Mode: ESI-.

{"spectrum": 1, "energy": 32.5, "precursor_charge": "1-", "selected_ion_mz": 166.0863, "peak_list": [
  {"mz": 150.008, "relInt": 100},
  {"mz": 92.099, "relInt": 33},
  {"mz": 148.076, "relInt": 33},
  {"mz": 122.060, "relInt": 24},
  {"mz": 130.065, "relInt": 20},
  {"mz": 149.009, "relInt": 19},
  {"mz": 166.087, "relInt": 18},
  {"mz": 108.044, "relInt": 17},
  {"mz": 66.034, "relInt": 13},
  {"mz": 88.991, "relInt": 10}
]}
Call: Neutral losses: H2O to 148.076, 2 H2O to 130.065. tR 196 s.

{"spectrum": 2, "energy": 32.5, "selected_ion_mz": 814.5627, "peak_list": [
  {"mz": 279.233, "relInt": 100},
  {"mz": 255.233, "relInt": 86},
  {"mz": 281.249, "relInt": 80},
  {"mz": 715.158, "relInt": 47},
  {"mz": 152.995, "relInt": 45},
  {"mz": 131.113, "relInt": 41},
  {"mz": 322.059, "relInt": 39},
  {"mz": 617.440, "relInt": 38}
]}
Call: Tentative composition C44H81NO10P-. This scan alone may not settle the call. (p = 0.71). tR 196 s.
Peaks:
- m/z 617.440 C30H66O10P-
- m/z 281.249 C18H33O2-
- m/z 279.233 C18H31O2-
- m/z 255.233 C16H31O2-
- m/z 152.995 C3H6O5P-

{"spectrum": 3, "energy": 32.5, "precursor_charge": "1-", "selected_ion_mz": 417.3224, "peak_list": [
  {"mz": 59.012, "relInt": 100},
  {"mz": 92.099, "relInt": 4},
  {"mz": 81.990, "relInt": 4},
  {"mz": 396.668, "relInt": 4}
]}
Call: Tentative composition C23H45O6-. This scan alone may not settle the call. tR 199 s.

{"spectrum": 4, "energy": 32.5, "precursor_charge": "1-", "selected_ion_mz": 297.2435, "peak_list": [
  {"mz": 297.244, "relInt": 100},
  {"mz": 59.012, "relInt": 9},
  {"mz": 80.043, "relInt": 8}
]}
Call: Tentative composition C18H33O3-. This scan alone may not settle the call. tR 203 s.

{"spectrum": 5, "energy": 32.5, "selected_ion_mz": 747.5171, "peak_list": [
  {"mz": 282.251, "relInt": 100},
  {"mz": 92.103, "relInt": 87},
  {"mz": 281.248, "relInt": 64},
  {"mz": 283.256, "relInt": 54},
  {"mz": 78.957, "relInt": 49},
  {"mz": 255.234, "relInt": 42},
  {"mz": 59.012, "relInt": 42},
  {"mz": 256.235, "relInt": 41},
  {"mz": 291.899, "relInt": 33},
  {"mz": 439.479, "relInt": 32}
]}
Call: The ion is C40H76O10P-. This scan alone may not settle the call. Some main peaks are unassigned, so the spectrum may be mixed. tR 203 s.

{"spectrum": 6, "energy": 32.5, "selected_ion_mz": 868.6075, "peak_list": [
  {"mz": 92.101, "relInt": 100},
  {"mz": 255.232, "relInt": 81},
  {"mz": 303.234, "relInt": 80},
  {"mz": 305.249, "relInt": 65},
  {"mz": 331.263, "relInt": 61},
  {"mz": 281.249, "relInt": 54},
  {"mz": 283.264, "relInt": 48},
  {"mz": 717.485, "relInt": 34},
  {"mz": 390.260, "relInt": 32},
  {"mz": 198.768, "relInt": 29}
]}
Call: The ion is C48H87NO10P-. (p = 0.99). tR 204 s.
Peaks:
- m/z 331.263 C22H35O2-
- m/z 305.249 C20H33O2-
- m/z 303.234 C20H31O2-
- m/z 283.264 C18H35O2-
- m/z 281.249 C18H33O2-
- m/z 255.232 C16H31O2-

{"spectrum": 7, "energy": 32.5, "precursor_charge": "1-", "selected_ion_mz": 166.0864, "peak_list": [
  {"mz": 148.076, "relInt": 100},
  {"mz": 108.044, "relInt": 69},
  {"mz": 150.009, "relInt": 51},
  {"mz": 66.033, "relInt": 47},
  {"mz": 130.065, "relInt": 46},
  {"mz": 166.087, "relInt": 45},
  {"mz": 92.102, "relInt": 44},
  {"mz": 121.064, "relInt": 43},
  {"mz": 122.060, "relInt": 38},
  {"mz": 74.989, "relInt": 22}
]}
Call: Neutral losses: H2O to 148.076, 2 H2O to 130.065, CH3NO to 121.064. tR 205 s.

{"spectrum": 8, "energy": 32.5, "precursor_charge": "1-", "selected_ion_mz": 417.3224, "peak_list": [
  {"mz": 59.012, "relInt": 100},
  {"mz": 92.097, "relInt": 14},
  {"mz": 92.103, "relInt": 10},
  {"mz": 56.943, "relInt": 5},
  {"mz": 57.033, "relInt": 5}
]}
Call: Tentative composition C23H45O6-. This scan alone may not settle the call. tR 207 s.

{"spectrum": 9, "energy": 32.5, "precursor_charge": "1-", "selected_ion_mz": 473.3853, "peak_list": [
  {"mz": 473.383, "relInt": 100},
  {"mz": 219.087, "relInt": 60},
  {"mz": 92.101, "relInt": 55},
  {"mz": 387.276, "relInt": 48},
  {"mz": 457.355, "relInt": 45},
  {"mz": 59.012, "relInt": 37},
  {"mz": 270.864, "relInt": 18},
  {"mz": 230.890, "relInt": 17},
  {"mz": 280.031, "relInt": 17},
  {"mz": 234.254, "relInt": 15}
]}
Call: Tentative composition C27H53O6-. This scan alone may not settle the call. tR 209 s.

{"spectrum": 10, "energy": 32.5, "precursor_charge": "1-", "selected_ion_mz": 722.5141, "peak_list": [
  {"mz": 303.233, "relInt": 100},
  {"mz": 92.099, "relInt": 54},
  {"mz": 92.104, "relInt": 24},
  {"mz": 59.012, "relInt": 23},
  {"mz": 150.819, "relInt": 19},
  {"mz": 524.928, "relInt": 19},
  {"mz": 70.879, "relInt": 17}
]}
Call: C41H73NO7P-; most likely C41H74NO7P as [M-H]-. No structure assigned. Some main peaks are unassigned, so the spectrum may be mixed. tR 209 s.

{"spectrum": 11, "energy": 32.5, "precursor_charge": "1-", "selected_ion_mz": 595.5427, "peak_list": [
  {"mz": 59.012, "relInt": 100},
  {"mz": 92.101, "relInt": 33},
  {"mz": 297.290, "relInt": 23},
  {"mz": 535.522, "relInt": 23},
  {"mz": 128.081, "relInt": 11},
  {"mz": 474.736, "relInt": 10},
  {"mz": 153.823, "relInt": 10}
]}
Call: Tentative composition C36H71N2O4-. tR 210 s.

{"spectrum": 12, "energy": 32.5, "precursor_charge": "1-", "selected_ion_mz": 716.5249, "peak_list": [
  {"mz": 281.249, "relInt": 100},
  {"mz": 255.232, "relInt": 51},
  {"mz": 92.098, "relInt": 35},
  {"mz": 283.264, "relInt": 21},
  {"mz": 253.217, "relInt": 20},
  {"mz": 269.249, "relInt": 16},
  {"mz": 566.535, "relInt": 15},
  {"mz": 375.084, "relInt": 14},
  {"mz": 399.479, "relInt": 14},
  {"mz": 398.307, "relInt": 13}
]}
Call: Likely the lipid PE 34:1 (C39H76NO8P, [M-H]-). (p = 0.77). tR 210 s.
Peaks:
- m/z 283.264 C18H35O2-
- m/z 281.249 C18H33O2-
- m/z 269.249 C17H33O2-
- m/z 255.232 C16H31O2-
- m/z 253.217 C16H29O2-

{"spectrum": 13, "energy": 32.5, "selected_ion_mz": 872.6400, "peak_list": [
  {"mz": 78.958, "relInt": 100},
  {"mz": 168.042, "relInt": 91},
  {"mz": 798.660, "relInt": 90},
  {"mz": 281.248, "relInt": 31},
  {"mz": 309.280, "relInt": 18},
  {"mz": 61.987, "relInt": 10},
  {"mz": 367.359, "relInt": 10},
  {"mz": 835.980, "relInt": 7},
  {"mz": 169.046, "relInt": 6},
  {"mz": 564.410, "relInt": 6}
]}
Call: The ion is C48H91NO10P-. Another ion of the same compound would help confirm this. The spectrum may be mixed. tR 210 s.

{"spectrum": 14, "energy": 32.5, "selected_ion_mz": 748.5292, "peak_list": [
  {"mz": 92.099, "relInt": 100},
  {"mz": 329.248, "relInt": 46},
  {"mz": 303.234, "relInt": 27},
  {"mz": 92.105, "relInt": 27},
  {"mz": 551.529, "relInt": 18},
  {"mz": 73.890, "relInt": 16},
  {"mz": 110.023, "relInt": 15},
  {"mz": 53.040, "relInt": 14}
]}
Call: Tentative composition C43H75NO7P-. Some main peaks are unassigned, so the spectrum may be mixed. tR 212 s.

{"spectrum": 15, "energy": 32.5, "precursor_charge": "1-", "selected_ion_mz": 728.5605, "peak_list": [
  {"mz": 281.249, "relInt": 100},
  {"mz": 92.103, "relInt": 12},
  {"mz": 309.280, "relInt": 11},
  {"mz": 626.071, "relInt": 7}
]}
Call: Tentative composition C41H79NO7P-. (p = 0.74). tR 214 s.
Peaks:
- m/z 309.280 C20H37O2-
- m/z 281.249 C18H33O2-

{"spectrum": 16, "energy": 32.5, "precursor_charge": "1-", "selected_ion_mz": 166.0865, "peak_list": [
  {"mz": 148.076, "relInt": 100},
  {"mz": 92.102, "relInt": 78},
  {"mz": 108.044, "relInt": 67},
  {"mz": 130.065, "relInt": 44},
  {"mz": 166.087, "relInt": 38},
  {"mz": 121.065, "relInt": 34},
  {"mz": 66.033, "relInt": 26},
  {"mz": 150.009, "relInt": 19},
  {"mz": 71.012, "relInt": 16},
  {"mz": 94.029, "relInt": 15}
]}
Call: Neutral losses: H2O to 148.076, 2 H2O to 130.065, CH3NO to 121.065. tR 214 s.

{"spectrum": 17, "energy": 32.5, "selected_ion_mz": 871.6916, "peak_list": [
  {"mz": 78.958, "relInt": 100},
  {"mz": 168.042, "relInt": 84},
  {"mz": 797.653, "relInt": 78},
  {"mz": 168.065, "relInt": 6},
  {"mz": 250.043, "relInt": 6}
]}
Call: C49H96N2O8P-; most likely C47H93N2O6P as [M+CH3COO]-. No structure assigned. (p = 0.99). tR 215 s.
Peaks:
- m/z 797.653 C46H90N2O6P-
- m/z 168.042 C4H11NO4P-

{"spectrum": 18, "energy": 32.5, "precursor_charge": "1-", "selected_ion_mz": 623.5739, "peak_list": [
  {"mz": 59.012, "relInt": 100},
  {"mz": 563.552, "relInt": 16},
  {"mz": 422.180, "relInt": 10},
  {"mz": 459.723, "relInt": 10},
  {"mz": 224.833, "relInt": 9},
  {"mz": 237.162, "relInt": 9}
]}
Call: Tentative composition C38H75N2O4-. tR 215 s.

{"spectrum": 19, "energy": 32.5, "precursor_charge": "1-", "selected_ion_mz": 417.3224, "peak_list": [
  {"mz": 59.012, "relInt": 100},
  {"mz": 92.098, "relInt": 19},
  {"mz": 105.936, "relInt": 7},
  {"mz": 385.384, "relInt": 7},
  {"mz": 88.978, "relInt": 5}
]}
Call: Tentative composition C23H45O6-. tR 217 s.

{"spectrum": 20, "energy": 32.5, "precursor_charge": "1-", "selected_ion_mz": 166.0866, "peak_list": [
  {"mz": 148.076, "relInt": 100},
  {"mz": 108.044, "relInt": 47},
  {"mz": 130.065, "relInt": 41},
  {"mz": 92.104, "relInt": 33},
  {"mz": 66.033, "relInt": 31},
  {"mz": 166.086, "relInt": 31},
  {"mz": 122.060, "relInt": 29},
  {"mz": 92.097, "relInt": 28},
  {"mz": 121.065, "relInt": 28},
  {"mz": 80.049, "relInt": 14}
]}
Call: Neutral losses: H2O to 148.076, 2 H2O to 130.065, CH3NO to 121.065. tR 223 s.

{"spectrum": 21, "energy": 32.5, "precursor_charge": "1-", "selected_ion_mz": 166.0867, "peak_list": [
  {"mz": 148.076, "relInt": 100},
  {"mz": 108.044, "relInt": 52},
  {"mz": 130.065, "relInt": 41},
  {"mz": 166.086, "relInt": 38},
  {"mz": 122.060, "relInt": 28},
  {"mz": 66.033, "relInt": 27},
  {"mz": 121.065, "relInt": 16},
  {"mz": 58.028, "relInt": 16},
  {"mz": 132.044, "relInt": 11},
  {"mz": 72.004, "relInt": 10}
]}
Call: Neutral losses: H2O to 148.076, 2 H2O to 130.065, CH3NO to 121.065. tR 246 s.

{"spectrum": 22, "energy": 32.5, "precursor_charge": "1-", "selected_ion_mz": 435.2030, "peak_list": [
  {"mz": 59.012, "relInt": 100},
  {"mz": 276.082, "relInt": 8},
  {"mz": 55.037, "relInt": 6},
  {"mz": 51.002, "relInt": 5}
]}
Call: Tentative composition C23H31O8-. tR 257 s.

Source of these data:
Species: Homo sapiens
Acquired on: Thermo Q Exactive Orbitrap
This injection: strain: A375; extract: methanol; material: melanoma cells; method: negative ion mode, C18 reversed phase; chromatography: Reversed phase; Phenomenex Kinetex C18 (30 x 2.1mm,1.7 um)
Data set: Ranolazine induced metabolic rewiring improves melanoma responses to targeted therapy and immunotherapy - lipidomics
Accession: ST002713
